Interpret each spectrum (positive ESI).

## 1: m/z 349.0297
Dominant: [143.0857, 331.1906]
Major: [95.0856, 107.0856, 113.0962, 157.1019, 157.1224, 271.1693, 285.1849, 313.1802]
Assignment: Small ions: 143.0857 C11H11+, 113.0962 C7H13O+, 107.0856 C8H11+, 95.0856 C7H11+. Retention 8.6 min.

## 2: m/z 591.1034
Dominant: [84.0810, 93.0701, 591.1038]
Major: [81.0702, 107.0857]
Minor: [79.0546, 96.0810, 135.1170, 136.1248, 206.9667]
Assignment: Small ions: 135.1170 C10H15+, 107.0857 C8H11+, 96.0810 C6H10N+, 93.0701 C7H9+, 84.0810 C5H10N+, 81.0702 C6H9+, 79.0546 C6H7+. Often a marker: 84.0810 (lysine or pipecolate immonium); isomers are possible. Retention 8.7 min.

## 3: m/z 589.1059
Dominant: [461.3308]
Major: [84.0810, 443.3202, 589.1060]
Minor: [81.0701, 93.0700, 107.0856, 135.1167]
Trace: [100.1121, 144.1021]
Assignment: Small ions: 135.1167 C10H15+, 107.0856 C8H11+, 93.0700 C7H9+, 84.0810 C5H10N+, 81.0701 C6H9+. Often a marker: 84.0810 (lysine or pipecolate immonium); isomers are possible. Retention 8.7 min.

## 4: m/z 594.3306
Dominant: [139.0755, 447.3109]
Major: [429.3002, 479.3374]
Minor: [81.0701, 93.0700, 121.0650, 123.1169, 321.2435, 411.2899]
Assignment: Small ions: 139.0755 C8H11O2+, 123.1169 C9H15+, 121.0650 C8H9O+, 93.0700 C7H9+, 81.0701 C6H9+. Formula candidates: C30H49N3O7P+ (100% of fragment height). Retention 8.8 min.

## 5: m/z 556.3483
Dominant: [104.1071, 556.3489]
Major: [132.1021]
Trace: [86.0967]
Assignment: Formula candidates: C29H50NO9+ (96% of fragment height). Assuming C29H50NO9+: fragments: 132.1021 C6H14NO2+, 104.1071 C5H14NO+, 86.0967 C5H12N+. Retention 8.9 min.

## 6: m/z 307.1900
Dominant: [229.1225 [C15H17O2+ (C3H10O2 lost)], 247.1326 [C15H19O3+ (C3H8O lost)], 261.2325, 289.1800 [C18H25O3+ (H2O lost)], 289.2270, 307.1907 [precursor]]
Major: [107.0858 [C8H11+], 261.1858 [C17H25O2+ (CH2O2 lost)], 271.1709, 289.1443]
Assignment: The ion is C18H27O4+. Retention 9.0 min.

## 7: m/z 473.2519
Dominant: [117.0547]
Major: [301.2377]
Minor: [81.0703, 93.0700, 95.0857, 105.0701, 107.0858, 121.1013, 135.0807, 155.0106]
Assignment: Small ions: 135.0807 C9H11O+, 121.1013 C9H13+, 117.0547 C5H9O3+, 107.0858 C8H11+, 105.0701 C8H9+, 95.0857 C7H11+, 93.0700 C7H9+, 81.0703 C6H9+. Formula candidates: C25H38NaO7+ (100% of fragment height). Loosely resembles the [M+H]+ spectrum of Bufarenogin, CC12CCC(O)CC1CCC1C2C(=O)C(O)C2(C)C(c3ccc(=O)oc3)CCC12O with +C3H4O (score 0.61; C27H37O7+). Retention 9.2 min.

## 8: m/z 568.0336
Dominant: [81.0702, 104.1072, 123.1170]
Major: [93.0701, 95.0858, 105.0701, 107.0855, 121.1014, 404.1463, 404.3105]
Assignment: Small ions: 123.1170 C9H15+, 121.1014 C9H13+, 107.0855 C8H11+, 105.0701 C8H9+, 104.1072 C5H14NO+, 95.0858 C7H11+, 93.0701 C7H9+, 81.0702 C6H9+. Often a marker: 104.1072 (choline); isomers are possible. Formula candidates: C23H15NNaO15+ (90% of fragment height); C18H19NO18P+ (90% of fragment height). Retention 9.2 min.

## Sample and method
Source given for the study: Ocean Environmental Samples
Mass spectrometer: Q Exactive
Method: Q Exactive LC-MS
Project: 220420 PlumesBlooms EnvMetabOrbi
Keywords: Ocean
